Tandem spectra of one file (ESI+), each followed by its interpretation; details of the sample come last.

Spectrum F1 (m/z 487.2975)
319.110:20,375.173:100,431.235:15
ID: [M+H]+ of C29H43O4P; best candidate, uncertain: CC(C)(C)c1cc2c(c(C(C)(C)C)c1)OP(=O)(O)Oc1c(cc(C(C)(C)C)cc1C(C)(C)C)C2. Likely class: Organic phosphoric acids and derivatives. tR 5.1 min.
Structure candidates for C29H43O4P [M+H]+, most likely first: CC(C)(C)c1cc2c(c(C(C)(C)C)c1)OP(=O)(O)Oc1c(cc(C(C)(C)C)cc1C(C)(C)C)C2 0.54 | CC(C)(C)c1ccc2c(C(C)(C)C)c1Cc1c(C(C)(C)C)ccc(c1C(C)(C)C)OP(=O)(O)O2 0.04 | COP1(=O)Oc2c(cc(C(C)(C)C)cc2C(C)(C)C)-c2cc(C(C)(C)C)cc(C(C)(C)C)c2O1 0.04 | CC(C)(C)c1cc2c(c(C(C)(C)C)c1)Cc1c(cc(C(C)(C)C)cc1C(C)(C)C)OP(=O)(O)O2 0.04 | none of these 0.34
Peak formulas, by exact mass: 319.110 C17H20O4P+ loss of C12H24 | 375.173 C21H28O4P+ loss of C8H16 | 431.235 C25H36O4P+ loss of C4H8

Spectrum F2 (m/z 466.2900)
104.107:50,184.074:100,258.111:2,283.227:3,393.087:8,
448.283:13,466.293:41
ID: Candidate ion formulas, none certain: C24H40N3O6+ (70% of fragment height). Fragments with one fitting formula: 104.107 C5H14NO+. Often a marker: 104.107 (choline); isomers are possible. tR 5.1 min.

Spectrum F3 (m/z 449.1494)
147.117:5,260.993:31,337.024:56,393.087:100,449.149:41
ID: Candidate ion formulas, none certain: C19H31O8P2+ (96% of fragment height); C24H27NaO5P+ (96% of fragment height). Losses from the precursor: C4H8 to 393.087. tR 5.1 min.

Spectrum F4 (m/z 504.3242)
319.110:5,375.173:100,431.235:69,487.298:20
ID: Best ion formula, uncertain: C29H47NO4P+. tR 5.2 min.
Structure candidates for C29H43O4P [M+NH4]+, most likely first: CC(C)(C)c1cc2c(c(C(C)(C)C)c1)OP(=O)(O)Oc1c(cc(C(C)(C)C)cc1C(C)(C)C)C2 0.47 | none of these 0.53
Peak formulas, by exact mass: 319.110 C17H20O4P+ loss of C12H27N | 375.173 C21H28O4P+ loss of C8H19N | 431.235 C25H36O4P+ loss of C4H11N | 487.298 C29H44O4P+ loss of NH3

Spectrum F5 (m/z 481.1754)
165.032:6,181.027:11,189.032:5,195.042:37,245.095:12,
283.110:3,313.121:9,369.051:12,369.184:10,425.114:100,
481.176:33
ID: Candidate ion formulas, none certain: C20H35O9P2+ (100% of fragment height); C25H31NaO6P+ (100% of fragment height). Losses from the precursor: C4H8 to 425.114. tR 5.2 min.

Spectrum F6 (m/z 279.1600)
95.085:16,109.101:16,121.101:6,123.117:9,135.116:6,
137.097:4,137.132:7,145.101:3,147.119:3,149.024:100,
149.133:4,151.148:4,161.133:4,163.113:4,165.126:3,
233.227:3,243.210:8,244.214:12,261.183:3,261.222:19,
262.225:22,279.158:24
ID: C16H23O4+; most likely C16H22O4 as [M+H]+. No structure assigned. Likely class: Benzene and substituted derivatives. A better scan would help confirm this. tR 5.3 min.
Structure candidates for C16H22O4 [M+H]+, most likely first: Dibutyl phthalate, CCCCOC(=O)c1ccccc1C(=O)OCCCC 0.15 | Diisobutyl phthalate, CC(C)COC(=O)c1ccccc1C(=O)OCC(C)C 0.09 | MEHP, CCCCC(CC)COC(=O)c1ccccc1C(=O)O 0.06 | Octyl hydrogen phthalate, CCCCCCCCOC(=O)c1ccccc1C(=O)O 0.05 | none of these 0.65
Peak formulas, by exact mass: 95.085 C7H11+ loss of C9H12O4 | 109.101 C8H13+ loss of C8H10O4 | 121.101 C9H13+ loss of C7H10O4 | 123.117 C9H15+ loss of C7H8O4 | 135.116 C10H15+ loss of C6H8O4 | 137.132 C10H17+ loss of C6H6O4 | 149.024 C8H5O3+ loss of C8H18O | 149.133 C11H17+ loss of C5H6O4 | 161.133 C12H17+ loss of C4H6O4 | 279.158 C16H23O4+ (precursor)

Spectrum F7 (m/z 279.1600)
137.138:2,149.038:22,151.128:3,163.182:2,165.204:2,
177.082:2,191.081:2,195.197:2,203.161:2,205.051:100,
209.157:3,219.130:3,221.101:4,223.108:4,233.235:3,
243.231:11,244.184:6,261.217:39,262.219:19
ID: Composition C16H23O4+; not identified further. A better scan would help confirm this. Some main peaks are unassigned, so the spectrum may be mixed. tR 5.3 min.

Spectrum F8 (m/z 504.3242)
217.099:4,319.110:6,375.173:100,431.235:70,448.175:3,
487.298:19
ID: Best ion formula, uncertain: C29H47NO4P+. tR 5.3 min.
Structure candidates for C29H43O4P [M+NH4]+, most likely first: CC(C)(C)c1cc2c(c(C(C)(C)C)c1)OP(=O)(O)Oc1c(cc(C(C)(C)C)cc1C(C)(C)C)C2 0.47 | none of these 0.53
Peak formulas, by exact mass: 217.099 C10H18O3P+ | 319.110 C17H20O4P+ loss of C12H27N | 375.173 C21H28O4P+ loss of C8H19N | 431.235 C25H36O4P+ loss of C4H11N | 487.298 C29H44O4P+ loss of NH3

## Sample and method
Organism: Homo sapiens
Mass spectrometer: LTQ Velos ETD
Method: lipidomics LC-MS/MS positive mode
Material: cerebrospinal fluid
Clinical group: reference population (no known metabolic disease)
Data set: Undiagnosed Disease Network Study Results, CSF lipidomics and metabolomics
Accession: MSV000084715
